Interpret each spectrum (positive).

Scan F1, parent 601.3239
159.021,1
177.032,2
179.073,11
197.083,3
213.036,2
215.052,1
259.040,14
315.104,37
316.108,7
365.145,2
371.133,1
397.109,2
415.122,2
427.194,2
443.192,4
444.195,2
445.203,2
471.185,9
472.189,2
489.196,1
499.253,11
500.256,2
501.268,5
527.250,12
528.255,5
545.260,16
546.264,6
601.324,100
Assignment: Precursor loses C4H8 to 545.260. Ranked ion formulas (unconfirmed): C30H49O12+, score 0.37. Observed at 494 s.

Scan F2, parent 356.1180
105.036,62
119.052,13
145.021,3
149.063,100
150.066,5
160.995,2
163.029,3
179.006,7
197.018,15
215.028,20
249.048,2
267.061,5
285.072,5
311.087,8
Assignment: No annotation. Observed at 363 s.

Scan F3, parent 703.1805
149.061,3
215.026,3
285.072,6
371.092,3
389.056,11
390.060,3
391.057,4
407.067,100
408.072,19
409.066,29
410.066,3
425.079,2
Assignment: Ranked ion formulas (unconfirmed): C33H36O15P+, score 0.08. Observed at 369 s.

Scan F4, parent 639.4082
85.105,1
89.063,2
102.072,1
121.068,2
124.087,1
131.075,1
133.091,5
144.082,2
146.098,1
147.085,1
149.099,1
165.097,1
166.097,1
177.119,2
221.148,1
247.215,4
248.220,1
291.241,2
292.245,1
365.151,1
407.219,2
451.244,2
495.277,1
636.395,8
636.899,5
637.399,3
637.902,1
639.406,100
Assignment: Tentative composition C33H60NaO10+. A better scan would help confirm this. Observed at 420 s.

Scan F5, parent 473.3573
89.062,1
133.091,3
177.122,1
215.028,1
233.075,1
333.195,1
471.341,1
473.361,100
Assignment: Tentative composition C30H49O4+. A better scan would help confirm this. Observed at 442 s.

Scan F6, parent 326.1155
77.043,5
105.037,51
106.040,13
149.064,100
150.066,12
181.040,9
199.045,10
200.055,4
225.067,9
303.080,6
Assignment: Ranked ion formulas (unconfirmed): C14H20N3O4S+, score 0.09. Observed at 366 s.

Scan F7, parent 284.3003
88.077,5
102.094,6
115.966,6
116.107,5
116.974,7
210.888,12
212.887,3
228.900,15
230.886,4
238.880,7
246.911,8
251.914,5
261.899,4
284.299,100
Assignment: Likely inorganic or metal-containing ion. Observed at 508 s.

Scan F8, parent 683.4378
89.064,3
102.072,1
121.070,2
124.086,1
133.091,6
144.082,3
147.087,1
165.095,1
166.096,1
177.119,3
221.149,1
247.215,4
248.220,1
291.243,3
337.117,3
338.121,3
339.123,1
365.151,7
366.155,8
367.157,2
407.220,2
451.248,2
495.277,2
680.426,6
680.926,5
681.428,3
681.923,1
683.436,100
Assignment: Tentative composition C35H64NaO11+. A better scan would help confirm this. Observed at 418 s.

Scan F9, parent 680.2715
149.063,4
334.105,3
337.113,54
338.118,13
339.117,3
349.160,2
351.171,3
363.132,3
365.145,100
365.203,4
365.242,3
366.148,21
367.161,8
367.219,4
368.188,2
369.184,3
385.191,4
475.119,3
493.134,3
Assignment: Ranked ion formulas (unconfirmed): C36H42NO12+, score 0.12. Observed at 359 s.

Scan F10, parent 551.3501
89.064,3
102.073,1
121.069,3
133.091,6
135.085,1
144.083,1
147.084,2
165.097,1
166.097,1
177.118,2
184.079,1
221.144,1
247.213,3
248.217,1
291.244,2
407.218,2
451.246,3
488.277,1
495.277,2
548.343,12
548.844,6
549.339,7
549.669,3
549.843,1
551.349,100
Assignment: Tentative composition C29H52NaO8+. This ion alone may not settle the call. Observed at 421 s.

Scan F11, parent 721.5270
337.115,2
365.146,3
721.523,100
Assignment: Tentative composition C40H74NaO9+. This ion alone may not settle the call. Observed at 479 s.

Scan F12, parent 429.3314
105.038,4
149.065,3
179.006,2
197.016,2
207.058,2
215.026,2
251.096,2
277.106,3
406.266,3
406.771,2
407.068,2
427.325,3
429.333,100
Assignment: Tentative composition C23H45N2O5+. This ion alone may not settle the call. Observed at 444 s.

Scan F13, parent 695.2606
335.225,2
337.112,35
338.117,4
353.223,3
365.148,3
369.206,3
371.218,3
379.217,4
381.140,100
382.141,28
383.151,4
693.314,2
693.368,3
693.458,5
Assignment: Ranked ion formulas (unconfirmed): C27H43N4O17+, score 0.09. Observed at 355 s.

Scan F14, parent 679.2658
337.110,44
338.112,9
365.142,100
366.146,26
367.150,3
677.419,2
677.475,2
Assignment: Ranked ion formulas (unconfirmed): C33H43O15+, score 0.11. Observed at 517 s.

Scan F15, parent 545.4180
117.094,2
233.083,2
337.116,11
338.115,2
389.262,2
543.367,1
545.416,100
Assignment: Tentative composition C32H58NaO5+. This ion alone may not settle the call. Observed at 472 s.

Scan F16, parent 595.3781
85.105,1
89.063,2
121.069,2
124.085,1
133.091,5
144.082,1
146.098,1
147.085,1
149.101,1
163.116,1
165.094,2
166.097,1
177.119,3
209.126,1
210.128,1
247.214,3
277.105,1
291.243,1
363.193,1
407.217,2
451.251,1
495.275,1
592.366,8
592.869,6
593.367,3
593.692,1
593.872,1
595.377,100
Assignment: Tentative composition C31H56NaO9+. A better scan would help confirm this. Observed at 422 s.

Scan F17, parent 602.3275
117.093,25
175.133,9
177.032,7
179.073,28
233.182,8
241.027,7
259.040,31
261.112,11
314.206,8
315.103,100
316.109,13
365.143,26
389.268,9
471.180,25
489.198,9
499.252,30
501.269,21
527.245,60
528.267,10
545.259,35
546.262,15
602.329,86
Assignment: Fragments with one fitting formula: 117.093 C6H13O2+. Ranked ion formulas (unconfirmed): C40H44NO4+, score 0.09. Observed at 501 s.

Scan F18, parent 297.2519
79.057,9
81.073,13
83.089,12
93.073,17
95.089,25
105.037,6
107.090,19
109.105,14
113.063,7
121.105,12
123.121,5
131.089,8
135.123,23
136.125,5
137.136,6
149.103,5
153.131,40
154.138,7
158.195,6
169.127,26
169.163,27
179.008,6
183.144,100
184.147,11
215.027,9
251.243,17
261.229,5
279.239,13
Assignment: Precursor loses H2O to 279.239. Observed at 425 s.

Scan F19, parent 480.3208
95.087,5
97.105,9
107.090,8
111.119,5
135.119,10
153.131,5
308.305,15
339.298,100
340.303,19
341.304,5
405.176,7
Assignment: Precursor loses C2H8NO4P to 339.298. Fragments with one fitting formula: 135.119 C10H15+, 111.119 C8H15+. Observed at 392 s.

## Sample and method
Organism or sample type: Homo sapiens
Instrument: maXis
Preparation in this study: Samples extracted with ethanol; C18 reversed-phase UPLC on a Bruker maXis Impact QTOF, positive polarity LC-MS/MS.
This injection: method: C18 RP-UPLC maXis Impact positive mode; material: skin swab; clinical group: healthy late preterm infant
